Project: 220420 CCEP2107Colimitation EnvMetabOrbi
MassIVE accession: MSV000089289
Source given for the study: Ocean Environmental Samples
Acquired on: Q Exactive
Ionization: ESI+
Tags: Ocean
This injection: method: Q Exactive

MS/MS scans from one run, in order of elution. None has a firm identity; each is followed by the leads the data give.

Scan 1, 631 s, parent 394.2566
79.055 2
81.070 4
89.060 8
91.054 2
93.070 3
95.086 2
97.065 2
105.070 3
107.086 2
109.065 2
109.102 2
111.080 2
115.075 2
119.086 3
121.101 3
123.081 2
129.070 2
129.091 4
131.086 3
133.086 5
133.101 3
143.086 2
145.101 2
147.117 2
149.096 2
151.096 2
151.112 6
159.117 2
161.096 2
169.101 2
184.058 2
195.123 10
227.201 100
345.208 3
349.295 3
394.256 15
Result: Ion formula probably C20H37NNaO5+. Another ion of the same compound would help confirm this.
Fragment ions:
- m/z 394.256 precursor
- m/z 227.201 C14H27O2+
- m/z 195.123 C8H19O5+
- m/z 151.112 C10H15O+

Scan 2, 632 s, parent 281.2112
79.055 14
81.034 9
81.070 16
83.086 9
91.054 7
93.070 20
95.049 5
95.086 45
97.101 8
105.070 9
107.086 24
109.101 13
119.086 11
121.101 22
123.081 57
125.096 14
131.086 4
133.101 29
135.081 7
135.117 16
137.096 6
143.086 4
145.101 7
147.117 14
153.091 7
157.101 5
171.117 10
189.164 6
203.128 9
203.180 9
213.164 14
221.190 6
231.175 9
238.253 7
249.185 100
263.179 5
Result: Tentatively the lipid FA 16:3;O methyl ester (C17H28O3, [M+H]+).
Fragment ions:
- m/z 249.185 C16H25O2+ loss of CH4O
- m/z 231.175 C16H23O+ loss of CH6O2
- m/z 221.190 C15H25O+ loss of C2H4O2
- m/z 213.164 C16H21+ loss of CH8O3
- m/z 203.180 C15H23+ loss of C2H6O3
- m/z 189.164 C14H21+ loss of C3H8O3
- m/z 153.091 C9H13O2+
- m/z 147.117 C11H15+
- m/z 145.101 C11H13+
- m/z 143.086 C11H11+
- m/z 137.096 C9H13O+
- m/z 135.117 C10H15+
- m/z 135.081 C9H11O+
- m/z 133.101 C10H13+
- m/z 131.086 C10H11+
- m/z 125.096 C8H13O+
- m/z 123.081 C8H11O+
- m/z 121.101 C9H13+
- m/z 119.086 C9H11+
- m/z 109.101 C8H13+
- m/z 107.086 C8H11+
- m/z 105.070 C8H9+
- m/z 97.101 C7H13+
- m/z 95.086 C7H11+
- m/z 95.049 C6H7O+
- m/z 93.070 C7H9+
- m/z 91.054 C7H7+
- m/z 83.086 C6H11+
- m/z 81.070 C6H9+
- m/z 81.034 C5H5O+
- m/z 79.055 C6H7+

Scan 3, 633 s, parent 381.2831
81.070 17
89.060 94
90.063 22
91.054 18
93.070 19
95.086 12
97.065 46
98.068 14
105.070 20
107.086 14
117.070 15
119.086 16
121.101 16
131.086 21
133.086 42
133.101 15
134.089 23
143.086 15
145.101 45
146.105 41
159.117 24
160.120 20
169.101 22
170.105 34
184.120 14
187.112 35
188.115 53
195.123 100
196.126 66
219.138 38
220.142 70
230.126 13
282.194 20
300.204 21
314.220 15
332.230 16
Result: Ion C22H38NO4+, likely [M+NH4]+ of C22H34O4; structure open. The selected precursor is its M+1 isotope peak.

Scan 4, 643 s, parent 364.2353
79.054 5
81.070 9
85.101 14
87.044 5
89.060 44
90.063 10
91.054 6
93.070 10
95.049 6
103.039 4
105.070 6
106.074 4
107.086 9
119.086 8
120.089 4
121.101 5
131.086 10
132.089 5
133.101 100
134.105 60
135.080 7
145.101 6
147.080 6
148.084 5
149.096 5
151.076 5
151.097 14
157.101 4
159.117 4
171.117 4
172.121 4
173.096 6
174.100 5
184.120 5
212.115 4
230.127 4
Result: By mass alone: 151.097 C6H15O4+, 145.101 C11H13+, 135.080 C9H11O+, 133.101 C10H13+, 131.086 C10H11+, 121.101 C9H13+, 119.086 C9H11+, 107.086 C8H11+, 105.070 C8H9+, 95.049 C6H7O+, 93.070 C7H9+, 91.054 C7H7+, 89.060 C4H9O2+, 87.044 C4H7O2+, 85.101 C6H13+, 81.070 C6H9+. No confident formula. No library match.

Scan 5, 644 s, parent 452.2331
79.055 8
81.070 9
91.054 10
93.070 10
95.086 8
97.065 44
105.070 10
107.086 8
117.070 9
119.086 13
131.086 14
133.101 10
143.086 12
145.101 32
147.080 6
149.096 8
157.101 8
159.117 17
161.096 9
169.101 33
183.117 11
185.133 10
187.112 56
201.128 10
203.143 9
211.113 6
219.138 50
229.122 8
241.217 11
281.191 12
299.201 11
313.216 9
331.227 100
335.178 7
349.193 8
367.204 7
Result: By mass alone: 169.101 C13H13+, 159.117 C12H15+, 157.101 C12H13+, 149.096 C10H13O+, 145.101 C11H13+, 143.086 C11H11+, 133.101 C10H13+, 131.086 C10H11+, 119.086 C9H11+, 117.070 C9H9+, 107.086 C8H11+, 105.070 C8H9+, 97.065 C6H9O+, 95.086 C7H11+, 93.070 C7H9+, 91.054 C7H7+, 81.070 C6H9+, 79.055 C6H7+. Formula candidates: C20H40NO6P2+ (100% of fragment height). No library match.

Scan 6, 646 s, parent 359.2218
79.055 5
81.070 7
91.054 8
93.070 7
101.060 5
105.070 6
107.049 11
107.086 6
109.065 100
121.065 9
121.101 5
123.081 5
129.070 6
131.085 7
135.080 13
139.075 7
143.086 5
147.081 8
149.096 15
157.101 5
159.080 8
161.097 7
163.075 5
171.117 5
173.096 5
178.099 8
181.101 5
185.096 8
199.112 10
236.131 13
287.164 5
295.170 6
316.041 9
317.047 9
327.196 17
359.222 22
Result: Ion C22H31O4+, likely [M+H]+ of C22H30O4; structure open.
Fragment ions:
- m/z 359.222 precursor
- m/z 327.196 C21H27O3+ loss of CH4O
- m/z 295.170 C20H23O2+ loss of C2H8O2
- m/z 287.164 C18H23O3+ loss of C4H8O
- m/z 199.112 C14H15O+
- m/z 185.096 C13H13O+
- m/z 181.101 C14H13+
- m/z 173.096 C12H13O+
- m/z 171.117 C13H15+
- m/z 163.075 C10H11O2+
- m/z 161.097 C11H13O+
- m/z 159.080 C11H11O+
- m/z 157.101 C12H13+
- m/z 149.096 C10H13O+
- m/z 147.081 C10H11O+
- m/z 143.086 C11H11+
- m/z 139.075 C8H11O2+
- m/z 135.080 C9H11O+
- m/z 131.085 C10H11+
- m/z 129.070 C10H9+
- m/z 123.081 C8H11O+
- m/z 121.101 C9H13+
- m/z 121.065 C8H9O+
- m/z 109.065 C7H9O+
- m/z 107.086 C8H11+
- m/z 107.049 C7H7O+
- m/z 105.070 C8H9+
- m/z 101.060 C5H9O2+
- m/z 93.070 C7H9+
- m/z 91.054 C7H7+
- m/z 81.070 C6H9+
- m/z 79.055 C6H7+

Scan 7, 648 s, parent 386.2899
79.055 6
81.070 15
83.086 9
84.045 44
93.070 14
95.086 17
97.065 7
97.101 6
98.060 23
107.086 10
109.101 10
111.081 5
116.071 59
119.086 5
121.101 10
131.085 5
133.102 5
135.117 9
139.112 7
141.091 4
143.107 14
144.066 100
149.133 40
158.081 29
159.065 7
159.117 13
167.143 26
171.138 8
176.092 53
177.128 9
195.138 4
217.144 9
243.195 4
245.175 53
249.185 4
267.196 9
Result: Ion formula probably C21H40NO5+.
Fragment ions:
- m/z 267.196 C16H27O3+
- m/z 245.175 C13H25O4+
- m/z 243.195 C14H27O3+
- m/z 217.144 C11H21O4+
- m/z 195.138 C12H19O2+
- m/z 177.128 C12H17O+
- m/z 176.092 C7H14NO4+
- m/z 171.138 C10H19O2+
- m/z 167.143 C11H19O+
- m/z 159.117 C12H15+
- m/z 159.065 C7H11O4+
- m/z 158.081 C7H12NO3+
- m/z 149.133 C11H17+
- m/z 144.066 C6H10NO3+
- m/z 143.107 C8H15O2+
- m/z 141.091 C8H13O2+
- m/z 139.112 C9H15O+
- m/z 135.117 C10H15+
- m/z 133.102 C10H13+
- m/z 131.085 C10H11+
- m/z 121.101 C9H13+
- m/z 119.086 C9H11+
- m/z 116.071 C5H10NO2+
- m/z 111.081 C7H11O+
- m/z 109.101 C8H13+
- m/z 107.086 C8H11+
- m/z 98.060 C5H8NO+
- m/z 97.101 C7H13+
- m/z 97.065 C6H9O+
- m/z 95.086 C7H11+
- m/z 93.070 C7H9+
- m/z 84.045 C4H6NO+
- m/z 83.086 C6H11+
- m/z 81.070 C6H9+
- m/z 79.055 C6H7+

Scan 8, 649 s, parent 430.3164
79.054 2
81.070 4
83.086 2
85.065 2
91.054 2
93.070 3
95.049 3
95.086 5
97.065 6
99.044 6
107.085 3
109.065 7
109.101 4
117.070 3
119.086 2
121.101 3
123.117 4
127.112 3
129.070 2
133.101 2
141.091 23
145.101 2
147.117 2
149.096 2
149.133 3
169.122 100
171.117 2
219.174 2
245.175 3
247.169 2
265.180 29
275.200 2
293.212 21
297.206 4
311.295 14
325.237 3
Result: Ion formula probably C23H44NO6+. Another ion of the same compound would help confirm this.
Fragment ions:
- m/z 311.295 C20H39O2+
- m/z 169.122 C10H17O2+
- m/z 141.091 C8H13O2+
- m/z 123.117 C9H15+
- m/z 109.065 C7H9O+
- m/z 99.044 C5H7O2+
- m/z 97.065 C6H9O+
- m/z 95.086 C7H11+
- m/z 81.070 C6H9+

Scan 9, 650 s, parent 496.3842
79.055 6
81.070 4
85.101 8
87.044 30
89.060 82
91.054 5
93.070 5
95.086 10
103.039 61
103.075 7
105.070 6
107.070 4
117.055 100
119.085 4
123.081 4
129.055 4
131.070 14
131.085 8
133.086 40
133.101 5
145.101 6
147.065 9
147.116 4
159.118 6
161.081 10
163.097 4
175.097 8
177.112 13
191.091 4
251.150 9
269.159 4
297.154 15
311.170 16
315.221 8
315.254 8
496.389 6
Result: Ion C25H54NO8+, likely [M+NH4]+ of C25H50O8; structure open.
Fragment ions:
- m/z 496.389 precursor
- m/z 311.170 C13H27O8+
- m/z 297.154 C12H25O8+
- m/z 251.150 C11H23O6+
- m/z 191.091 C8H15O5+
- m/z 177.112 C8H17O4+
- m/z 175.097 C8H15O4+
- m/z 161.081 C7H13O4+
- m/z 159.118 C12H15+
- m/z 147.116 C11H15+
- m/z 147.065 C6H11O4+
- m/z 145.101 C11H13+
- m/z 133.101 C10H13+
- m/z 133.086 C6H13O3+
- m/z 131.085 C10H11+
- m/z 131.070 C6H11O3+
- m/z 129.055 C6H9O3+
- m/z 123.081 C8H11O+
- m/z 119.085 C9H11+
- m/z 117.055 C5H9O3+
- m/z 107.070 C4H11O3+
- m/z 105.070 C8H9+
- m/z 103.075 C5H11O2+
- m/z 103.039 C4H7O3+
- m/z 95.086 C7H11+
- m/z 93.070 C7H9+
- m/z 91.054 C7H7+
- m/z 89.060 C4H9O2+
- m/z 87.044 C4H7O2+
- m/z 85.101 C6H13+
- m/z 81.070 C6H9+
- m/z 79.055 C6H7+
Ranked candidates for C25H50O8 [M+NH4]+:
- CCCCCCCCCCCCOCCOCCOCCOCCOCCOCC(=O)OC 0.18
- not listed 0.82

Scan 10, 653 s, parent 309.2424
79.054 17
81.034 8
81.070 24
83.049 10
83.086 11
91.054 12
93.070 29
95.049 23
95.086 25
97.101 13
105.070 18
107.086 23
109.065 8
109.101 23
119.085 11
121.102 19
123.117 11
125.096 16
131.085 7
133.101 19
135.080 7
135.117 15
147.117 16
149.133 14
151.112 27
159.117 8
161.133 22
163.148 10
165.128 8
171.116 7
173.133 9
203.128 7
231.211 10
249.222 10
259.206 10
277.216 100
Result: Likely the lipid FA 18:3;O methyl ester (C19H32O3, [M+H]+).
Fragment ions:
- m/z 277.216 C18H29O2+ loss of CH4O
- m/z 259.206 C18H27O+ loss of CH6O2
- m/z 249.222 C17H29O+ loss of C2H4O2
- m/z 231.211 C17H27+ loss of C2H6O3
- m/z 165.128 C11H17O+
- m/z 163.148 C12H19+
- m/z 161.133 C12H17+
- m/z 159.117 C12H15+
- m/z 151.112 C10H15O+
- m/z 149.133 C11H17+
- m/z 147.117 C11H15+
- m/z 135.117 C10H15+
- m/z 135.080 C9H11O+
- m/z 133.101 C10H13+
- m/z 131.085 C10H11+
- m/z 125.096 C8H13O+
- m/z 123.117 C9H15+
- m/z 121.102 C9H13+
- m/z 119.085 C9H11+
- m/z 109.101 C8H13+
- m/z 109.065 C7H9O+
- m/z 107.086 C8H11+
- m/z 105.070 C8H9+
- m/z 97.101 C7H13+
- m/z 95.086 C7H11+
- m/z 95.049 C6H7O+
- m/z 93.070 C7H9+
- m/z 91.054 C7H7+
- m/z 83.086 C6H11+
- m/z 83.049 C5H7O+
- m/z 81.070 C6H9+
- m/z 81.034 C5H5O+
- m/z 79.054 C6H7+

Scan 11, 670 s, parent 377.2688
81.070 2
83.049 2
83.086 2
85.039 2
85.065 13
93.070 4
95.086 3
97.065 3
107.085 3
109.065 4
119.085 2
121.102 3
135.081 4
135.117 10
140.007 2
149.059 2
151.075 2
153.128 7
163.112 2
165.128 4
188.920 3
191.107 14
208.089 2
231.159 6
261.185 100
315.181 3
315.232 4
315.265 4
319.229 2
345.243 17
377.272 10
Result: Ion C23H37O4+, likely [M+H]+ of C23H36O4; structure open.
Fragment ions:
- m/z 377.272 precursor
- m/z 345.243 C22H33O3+ loss of CH4O
- m/z 315.232 C21H31O2+ loss of C2H6O2
- m/z 261.185 C17H25O2+
- m/z 231.159 C12H23O4+
- m/z 191.107 C12H15O2+
- m/z 165.128 C11H17O+
- m/z 153.128 C10H17O+
- m/z 135.117 C10H15+
- m/z 135.081 C9H11O+
- m/z 93.070 C7H9+
- m/z 85.065 C5H9O+

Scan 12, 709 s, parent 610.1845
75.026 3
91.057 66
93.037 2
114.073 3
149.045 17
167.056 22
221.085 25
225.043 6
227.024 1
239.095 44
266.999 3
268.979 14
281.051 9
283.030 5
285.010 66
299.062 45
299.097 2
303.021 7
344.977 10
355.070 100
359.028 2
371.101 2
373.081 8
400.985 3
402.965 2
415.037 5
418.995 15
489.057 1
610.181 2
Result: Reads as siloxane background ion.
